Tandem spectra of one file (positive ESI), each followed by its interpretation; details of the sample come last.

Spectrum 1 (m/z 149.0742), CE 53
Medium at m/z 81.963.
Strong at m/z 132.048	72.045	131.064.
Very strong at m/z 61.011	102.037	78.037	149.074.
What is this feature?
[M+H]+ of C5H12N2OS, probably 3-amino-N-(2-sulfanylethyl)propanamide, NCCC(=O)NCCS. tR 1.5 min.
Structure candidates for C5H12N2OS [M+H]+, most likely first: 0.76 3-amino-N-(2-sulfanylethyl)propanamide, NCCC(=O)NCCS; 0.24 none of these
Assigned peaks: m/z 61.011 C2H5S+ loss of C3H8N2O; m/z 72.045 C3H6NO+ loss of C2H7NS; m/z 78.037 C2H8NS+ loss of C3H5NO; m/z 102.037 C4H8NS+ loss of CH5NO; m/z 131.064 C5H11N2S+ loss of H2O; m/z 132.048 C5H10NOS+ loss of NH3; m/z 149.074 C5H13N2OS+ precursor

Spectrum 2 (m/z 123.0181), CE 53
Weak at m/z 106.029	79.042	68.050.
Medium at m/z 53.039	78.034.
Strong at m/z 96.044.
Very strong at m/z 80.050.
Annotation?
No confident match or formula. The spectrum may be mixed. tR 1.5 min.

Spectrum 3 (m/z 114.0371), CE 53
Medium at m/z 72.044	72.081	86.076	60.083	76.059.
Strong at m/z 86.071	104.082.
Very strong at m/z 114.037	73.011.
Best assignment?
The ion is C5H8NS+. The spectrum may be mixed. tR 2.9 min.

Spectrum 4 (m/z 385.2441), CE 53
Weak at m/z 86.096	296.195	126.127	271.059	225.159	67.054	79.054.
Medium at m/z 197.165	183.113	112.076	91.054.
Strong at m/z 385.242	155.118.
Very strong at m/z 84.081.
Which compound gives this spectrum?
Ion formula probably C18H33N4O5+. This spectrum alone may not be enough to confirm it. tR 2.3 min.
Assigned peaks: m/z 84.081 C5H10N+; m/z 91.054 C7H7+; m/z 112.076 C6H10NO+; m/z 155.118 C8H15N2O+; m/z 183.113 C9H15N2O2+; m/z 197.165 C11H21N2O+ loss of C7H12N2O4; m/z 385.242 C18H33N4O5+ precursor

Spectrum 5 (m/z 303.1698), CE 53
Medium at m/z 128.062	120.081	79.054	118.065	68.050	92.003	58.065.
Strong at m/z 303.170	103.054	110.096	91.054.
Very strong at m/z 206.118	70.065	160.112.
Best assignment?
C17H23N2O3+; most likely C17H22N2O3 as [M+H]+. No structure assigned. Likely class: Carboxylic acids and derivatives. tR 3.2 min.
Structure candidates for C17H22N2O3 [M+H]+, most likely first: 0.19 CC1(C)N2CCCC2C(=O)N1C(Cc1ccccc1)C(=O)O (in silico); 0.81 none of these
Assigned peaks: m/z 58.065 C3H8N+; m/z 68.050 C4H6N+; m/z 70.065 C4H8N+; m/z 79.054 C6H7+; m/z 91.054 C7H7+; m/z 103.054 C8H7+; m/z 110.096 C7H12N+ loss of C10H11NO3; m/z 118.065 C8H8N+ loss of C9H15NO3; m/z 120.081 C8H10N+ loss of C9H13NO3; m/z 128.062 C10H8+•; m/z 160.112 C11H14N+ loss of C6H9NO3; m/z 206.118 C12H16NO2+ loss of C5H7NO; m/z 303.170 C17H23N2O3+ precursor

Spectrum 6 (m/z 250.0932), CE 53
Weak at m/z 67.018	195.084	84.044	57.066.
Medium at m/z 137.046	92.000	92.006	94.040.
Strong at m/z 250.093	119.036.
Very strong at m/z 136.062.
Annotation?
C10H12N5O3+; most likely C10H11N5O3 as [M+H]+. No structure assigned. A better scan would help confirm this. tR 2.3 min.
Structure candidates for C10H11N5O3 [M+H]+, most likely first: 0.09 Nc1ncnc2c1ncn2C1OC(CO)C=C1O; 0.05 Nc1ncnc2c1ncn2C1C=C(O)C(CO)O1 (in silico); 0.03 Nc1ncnc2c1ncn2C1OC(CO)C2OC21; 0.83 none of these
Assigned peaks: m/z 94.040 C4H4N3+ loss of C6H8N2O3; m/z 119.036 C5H3N4+ loss of C5H9NO3; m/z 136.062 C5H6N5+ loss of C5H6O3; m/z 137.046 C5H5N4O+ loss of C5H7NO2; m/z 250.093 C10H12N5O3+ precursor

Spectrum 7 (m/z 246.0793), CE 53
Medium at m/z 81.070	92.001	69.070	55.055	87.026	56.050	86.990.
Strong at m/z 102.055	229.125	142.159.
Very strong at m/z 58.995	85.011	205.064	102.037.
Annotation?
Ion formula probably C10H16NO4S+. Another ion of the same compound would help confirm this. The spectrum may be mixed. tR 1.7 min.
Assigned peaks: m/z 55.055 C4H7+ loss of C6H9NO4S; m/z 56.050 C3H6N+ loss of C7H10O4S; m/z 58.995 C2H3S+ loss of C8H13NO4; m/z 69.070 C5H9+ loss of C5H7NO4S; m/z 81.070 C6H9+ loss of C4H7NO4S; m/z 85.011 C4H5S+ loss of C6H11NO4; m/z 86.990 C3H3OS+ loss of C7H13NO3; m/z 87.026 C4H7S+ loss of C6H9NO4; m/z 102.037 C4H8NS+ loss of C6H8O4; m/z 102.055 C4H8NO2+ loss of C6H8O2S

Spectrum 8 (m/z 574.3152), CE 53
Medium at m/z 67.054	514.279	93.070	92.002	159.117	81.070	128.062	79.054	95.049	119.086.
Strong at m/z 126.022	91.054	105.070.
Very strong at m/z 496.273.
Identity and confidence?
By mass alone: 159.117 C12H15+, 119.086 C9H11+, 105.070 C8H9+, 95.049 C6H7O+, 93.070 C7H9+, 91.054 C7H7+, 81.070 C6H9+, 79.054 C6H7+, 67.054 C5H7+. tR 3.3 min.

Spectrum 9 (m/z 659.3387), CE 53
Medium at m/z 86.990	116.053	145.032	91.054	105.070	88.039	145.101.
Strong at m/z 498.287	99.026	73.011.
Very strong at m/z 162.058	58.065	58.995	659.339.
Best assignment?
By mass alone: 145.101 C11H13+, 105.070 C8H9+, 91.054 C7H7+, 88.039 C3H6NO2+, 58.065 C3H8N+. tR 2.8 min.

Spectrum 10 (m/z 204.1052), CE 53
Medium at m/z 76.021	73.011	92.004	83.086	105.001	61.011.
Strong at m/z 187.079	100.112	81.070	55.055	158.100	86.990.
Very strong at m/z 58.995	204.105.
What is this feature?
Ion formula probably C8H15N2O4+. What was isolated is the M+1 isotope of that ion. tR 1.8 min.

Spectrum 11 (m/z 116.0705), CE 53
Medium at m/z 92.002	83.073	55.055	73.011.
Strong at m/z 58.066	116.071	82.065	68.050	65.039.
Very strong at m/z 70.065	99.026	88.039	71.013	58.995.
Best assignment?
C5H10NO2+; most likely C5H9NO2 as [M+H]+. No structure assigned. The spectrum may be mixed. tR 2.9 min.
Assigned peaks: m/z 55.055 C4H7+ loss of CH3NO2; m/z 58.066 C3H8N+ loss of C2H2O2; m/z 68.050 C4H6N+ loss of CH4O2; m/z 70.065 C4H8N+ loss of CH2O2; m/z 71.013 C3H3O2+ loss of C2H7N; m/z 88.039 C3H6NO2+ loss of C2H4; m/z 116.071 C5H10NO2+ precursor

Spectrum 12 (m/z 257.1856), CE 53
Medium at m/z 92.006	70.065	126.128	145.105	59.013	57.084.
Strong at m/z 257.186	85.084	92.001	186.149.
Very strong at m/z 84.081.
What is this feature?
Tentative formulas, best first: C13H25N2O3+ (score 0.59, explains 59%). The first would be C13H24N2O3 as [M+H]+. Assuming C13H25N2O3+: peaks explained: 186.149 C10H20NO2+, 126.128 C8H16N+, 84.081 C5H10N+, 70.065 C4H8N+, 59.013 C2H3O2+. tR 1.1 min.

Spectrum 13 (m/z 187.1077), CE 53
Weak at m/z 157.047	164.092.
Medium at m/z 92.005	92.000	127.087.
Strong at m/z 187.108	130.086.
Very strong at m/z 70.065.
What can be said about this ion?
C8H15N2O3+; most likely C8H14N2O3 as [M+H]+. No structure assigned. Likely class: Carboxylic acids and derivatives. tR 1.3 min.
Assigned peaks: m/z 70.065 C4H8N+ loss of C4H7NO3; m/z 127.087 C6H11N2O+ loss of C2H4O2; m/z 130.086 C6H12NO2+ loss of C2H3NO; m/z 187.108 C8H15N2O3+ precursor

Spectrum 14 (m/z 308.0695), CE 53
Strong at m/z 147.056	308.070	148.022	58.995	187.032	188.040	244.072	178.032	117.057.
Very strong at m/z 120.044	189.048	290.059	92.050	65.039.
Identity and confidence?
Mass differences fit H2O to 290.059. Tentative formulas, best first: C13H14N3O4S+ (score 0.76, explains 87%). The first would be C13H13N3O4S as [M+H]+. Assuming C13H14N3O4S+: fragments: 290.059 C13H12N3O3S+, 244.072 C12H10N3O3+, 189.048 C10H9N2S+, 187.032 C10H7N2S+, 178.032 C9H8NOS+, 148.022 C8H6NS+, 147.056 C8H7N2O+, 120.044 C7H6NO+, 92.050 C6H6N+, 65.039 C5H5+, 58.995 C2H3S+. tR 1.9 min.

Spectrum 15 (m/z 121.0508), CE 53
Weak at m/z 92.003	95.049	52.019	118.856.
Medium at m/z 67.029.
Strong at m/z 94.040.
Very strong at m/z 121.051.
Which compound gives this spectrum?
[M+H]+ of C5H4N4, probably Purine, c1ncc2nc[nH]c2n1. tR 2.0 min.
Structure candidates for C5H4N4 [M+H]+, most likely first: 0.85 Purine, c1ncc2nc[nH]c2n1; 0.15 none of these
Assigned peaks: m/z 52.019 C3H2N+ loss of C2H3N3; m/z 67.029 C3H3N2+ loss of C2H2N2; m/z 94.040 C4H4N3+ loss of HCN; m/z 121.051 C5H5N4+ precursor

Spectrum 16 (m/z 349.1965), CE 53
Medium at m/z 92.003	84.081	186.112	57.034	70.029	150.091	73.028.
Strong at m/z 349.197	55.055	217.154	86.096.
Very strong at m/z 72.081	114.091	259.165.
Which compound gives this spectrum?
Mass differences fit C5H8O4 to 217.154. Tentative formulas, best first: C15H29N2O7+ (score 0.66, explains 83%). The first would be C15H28N2O7 as [M+H]+. Assuming C15H29N2O7+: fragments: 259.165 C12H23N2O4+, 217.154 C10H21N2O3+, 186.112 C9H16NO3+, 150.091 C9H12NO+, 114.091 C6H12NO+, 86.096 C5H12N+, 84.081 C5H10N+, 73.028 C3H5O2+, 72.081 C4H10N+, 70.029 C3H4NO+, 57.034 C3H5O+, 55.055 C4H7+. tR 2.0 min.

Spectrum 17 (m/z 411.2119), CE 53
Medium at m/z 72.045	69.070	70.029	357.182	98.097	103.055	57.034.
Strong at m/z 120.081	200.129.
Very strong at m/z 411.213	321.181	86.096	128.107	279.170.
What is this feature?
Mass differences fit 3 H2O to 357.182, C5H8O4 to 279.170. Tentative formulas, best first: C20H31N2O7+ (score 0.69, explains 97%). The first would be C20H30N2O7 as [M+H]+. Assuming C20H31N2O7+: main product ions: 357.182 C20H25N2O4+, 321.181 C17H25N2O4+, 279.170 C15H23N2O3+, 200.129 C10H18NO3+, 128.107 C7H14NO+, 120.081 C8H10N+, 103.055 C8H7+, 98.097 C6H12N+, 86.096 C5H12N+, 72.045 C3H6NO+, 70.029 C3H4NO+, 69.070 C5H9+, 57.034 C3H5O+. tR 1.9 min.

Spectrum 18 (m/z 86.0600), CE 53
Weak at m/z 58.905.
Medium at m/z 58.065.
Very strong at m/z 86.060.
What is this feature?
The ion is C4H8NO+. A better scan would help confirm this. tR 2.2 min.
Assigned peaks: m/z 58.065 C3H8N+ loss of CO; m/z 86.060 C4H8NO+ precursor

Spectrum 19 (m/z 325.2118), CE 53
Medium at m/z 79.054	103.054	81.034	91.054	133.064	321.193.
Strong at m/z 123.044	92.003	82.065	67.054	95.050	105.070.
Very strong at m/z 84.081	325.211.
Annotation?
Tentative formulas, best first: C17H29N2O4+ (score 0.85, explains 82%). The first would be C17H28N2O4 as [M+H]+. Assuming C17H29N2O4+: peaks explained: 133.064 C9H9O+, 123.044 C7H7O2+, 105.070 C8H9+, 103.054 C8H7+, 95.050 C6H7O+, 91.054 C7H7+, 84.081 C5H10N+, 82.065 C5H8N+, 81.034 C5H5O+, 79.054 C6H7+, 67.054 C5H7+. tR 1.7 min.

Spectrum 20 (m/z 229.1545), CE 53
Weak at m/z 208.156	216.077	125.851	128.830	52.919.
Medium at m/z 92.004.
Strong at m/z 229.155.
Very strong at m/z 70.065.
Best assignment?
Ion formula probably C11H21N2O3+. tR 2.6 min.
Assigned peaks: m/z 70.065 C4H8N+ loss of C7H13NO3; m/z 229.155 C11H21N2O3+ precursor

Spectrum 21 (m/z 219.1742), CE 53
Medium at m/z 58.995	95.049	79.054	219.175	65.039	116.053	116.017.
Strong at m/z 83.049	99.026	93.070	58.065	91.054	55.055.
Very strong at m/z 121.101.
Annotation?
Ion formula probably C15H23O+. This spectrum alone may not be enough to confirm it. tR 1.4 min.
Structure candidates for C15H22O [M+H]+, most likely first: 0.31 Curlone, C=C1C=CC(C(C)CC(=O)C=C(C)C)CC1; 0.69 none of these
Assigned peaks: m/z 55.055 C4H7+ loss of C11H16O; m/z 65.039 C5H5+ loss of C10H18O; m/z 79.054 C6H7+ loss of C9H16O; m/z 83.049 C5H7O+ loss of C10H16; m/z 91.054 C7H7+ loss of C8H16O; m/z 93.070 C7H9+ loss of C8H14O; m/z 95.049 C6H7O+ loss of C9H16; m/z 121.101 C9H13+ loss of C6H10O; m/z 219.175 C15H23O+ precursor

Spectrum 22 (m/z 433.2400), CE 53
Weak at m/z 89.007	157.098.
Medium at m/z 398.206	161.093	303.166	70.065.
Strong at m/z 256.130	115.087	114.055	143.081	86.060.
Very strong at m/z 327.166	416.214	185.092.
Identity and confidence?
Ion formula probably C17H33N6O7+. Another ion of the same compound would help confirm this. tR 2.8 min.
Assigned peaks: m/z 70.065 C4H8N+; m/z 86.060 C4H8NO+; m/z 114.055 C5H8NO2+; m/z 115.087 C5H11N2O+; m/z 143.081 C6H11N2O2+; m/z 161.093 C6H13N2O3+; m/z 185.092 C8H13N2O3+; m/z 256.130 C11H18N3O4+ loss of C6H15N3O3; m/z 303.166 C12H23N4O5+ loss of C5H10N2O2; m/z 327.166 C14H23N4O5+ loss of C3H10N2O2; m/z 416.214 C17H30N5O7+ loss of NH3

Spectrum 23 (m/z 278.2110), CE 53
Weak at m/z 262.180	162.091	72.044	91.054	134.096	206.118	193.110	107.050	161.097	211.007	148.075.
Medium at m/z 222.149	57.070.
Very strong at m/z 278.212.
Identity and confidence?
C17H28NO2+; most likely C17H27NO2 as [M+H]+. No structure assigned. tR 2.8 min.
Assigned peaks: m/z 57.070 C4H9+; m/z 72.044 C3H6NO+; m/z 91.054 C7H7+ loss of C10H21NO2; m/z 107.050 C7H7O+ loss of C10H21NO; m/z 134.096 C9H12N+ loss of C8H16O2; m/z 148.075 C9H10NO+ loss of C8H18O; m/z 161.097 C11H13O+ loss of C6H15NO; m/z 162.091 C10H12NO+ loss of C7H16O; m/z 193.110 C11H15NO2+•; m/z 206.118 C12H16NO2+ loss of C5H12; m/z 222.149 C13H20NO2+ loss of C4H8; m/z 262.180 C16H24NO2+ loss of CH4; m/z 278.212 C17H28NO2+ precursor

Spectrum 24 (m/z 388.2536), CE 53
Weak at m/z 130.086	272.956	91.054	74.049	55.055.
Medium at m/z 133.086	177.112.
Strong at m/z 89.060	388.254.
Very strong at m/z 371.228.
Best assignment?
[M+NH4]+ of C16H34O9; best candidate, uncertain: Octaethylene glycol, OCCOCCOCCOCCOCCOCCOCCOCCO. Likely class: Organooxygen compounds. tR 1.6 min.
Structure candidates for C16H34O9 [M+NH4]+, most likely first: 0.54 Octaethylene glycol, OCCOCCOCCOCCOCCOCCOCCOCCO; 0.46 none of these
Assigned peaks: m/z 89.060 C4H9O2+; m/z 133.086 C6H13O3+; m/z 177.112 C8H17O4+; m/z 371.228 C16H35O9+ loss of NH3; m/z 388.254 C16H38NO9+ precursor

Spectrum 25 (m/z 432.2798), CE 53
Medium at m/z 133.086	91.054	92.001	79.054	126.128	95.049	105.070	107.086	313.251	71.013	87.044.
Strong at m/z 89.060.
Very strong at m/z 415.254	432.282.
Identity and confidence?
Likely Nonaethylene glycol, OCCOCCOCCOCCOCCOCCOCCOCCOCCO or a close isomer (C18H38O10, [M+NH4]+). tR 1.8 min.
Structure candidates for C18H38O10 [M+NH4]+, most likely first: 0.40 Nonaethylene glycol, OCCOCCOCCOCCOCCOCCOCCOCCOCCO; 0.60 none of these
Assigned peaks: m/z 71.013 C3H3O2+; m/z 79.054 C6H7+; m/z 87.044 C4H7O2+; m/z 89.060 C4H9O2+; m/z 91.054 C7H7+; m/z 95.049 C6H7O+; m/z 105.070 C8H9+; m/z 107.086 C8H11+; m/z 133.086 C6H13O3+; m/z 415.254 C18H39O10+ loss of NH3; m/z 432.282 C18H42NO10+ precursor

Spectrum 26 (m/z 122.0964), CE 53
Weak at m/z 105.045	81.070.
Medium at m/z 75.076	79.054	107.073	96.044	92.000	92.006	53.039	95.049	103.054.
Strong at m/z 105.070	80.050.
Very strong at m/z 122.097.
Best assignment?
C8H12N+; most likely C8H11N as [M+H]+. No structure assigned. tR 1.3 min.
Assigned peaks: m/z 53.039 C4H5+ loss of C4H7N; m/z 79.054 C6H7+ loss of C2H5N; m/z 80.050 C5H6N+ loss of C3H6; m/z 81.070 C6H9+ loss of C2H3N; m/z 105.070 C8H9+ loss of NH3; m/z 122.097 C8H12N+ precursor

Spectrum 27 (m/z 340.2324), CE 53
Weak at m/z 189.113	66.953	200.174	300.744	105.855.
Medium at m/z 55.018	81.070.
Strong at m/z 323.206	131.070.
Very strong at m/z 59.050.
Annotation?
C15H34NO7+; most likely C15H30O7 as [M+NH4]+. No structure assigned. Likely class: Organooxygen compounds. A better scan would help confirm this. tR 1.3 min.
Structure candidates for C15H30O7 [M+NH4]+, most likely first: 0.15 CC(O)COC(C)COC(C)COC(C)COC(C)C(=O)O (in silico); 0.85 none of these
Assigned peaks: m/z 55.018 C3H3O+; m/z 59.050 C3H7O+; m/z 81.070 C6H9+; m/z 131.070 C6H11O3+; m/z 323.206 C15H31O7+ loss of NH3

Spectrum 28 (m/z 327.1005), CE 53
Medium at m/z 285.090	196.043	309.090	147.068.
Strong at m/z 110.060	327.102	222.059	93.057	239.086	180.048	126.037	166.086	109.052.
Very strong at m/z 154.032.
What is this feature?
Mass differences fit H2O to 309.090, C2H2O to 285.090. Tentative formulas, best first: C14H19N2O5S+ (score 0.85, explains 97%). The first would be C14H18N2O5S as [M+H]+. Assuming C14H19N2O5S+: fragment formulas: 309.090 C14H17N2O4S+, 285.090 C12H17N2O4S+, 239.086 C11H15N2O2S+, 222.059 C11H12NO2S+, 196.043 C9H10NO2S+, 180.048 C9H10NOS+, 166.086 C9H12NO2+, 154.032 C7H8NOS+, 126.037 C6H8NS+, 110.060 C6H8NO+. tR 2.7 min.

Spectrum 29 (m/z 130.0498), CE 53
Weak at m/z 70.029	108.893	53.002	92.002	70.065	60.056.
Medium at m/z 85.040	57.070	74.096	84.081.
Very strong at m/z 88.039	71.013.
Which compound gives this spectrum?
C5H8NO3+; most likely C5H7NO3 as [M+H]+. No structure assigned. The spectrum may be mixed. tR 0.3 min.
Assigned peaks: m/z 71.013 C3H3O2+ loss of C2H5NO; m/z 88.039 C3H6NO2+ loss of C2H2O

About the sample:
Species: Mus musculus
MS platform: Thermo Q Exactive Orbitrap
Preparation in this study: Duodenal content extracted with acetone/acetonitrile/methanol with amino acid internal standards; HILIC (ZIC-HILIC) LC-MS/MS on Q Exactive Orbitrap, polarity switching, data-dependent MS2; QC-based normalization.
Material: duodenum intestinal content
Time: 4 h after injection
Treatment: vehicle (saline)
This injection: sample source: Intestinal content; chromatography: HILIC; Merck SeQuant ZIC-HILIC (150 x 2.1 mm, 5 µm)
Data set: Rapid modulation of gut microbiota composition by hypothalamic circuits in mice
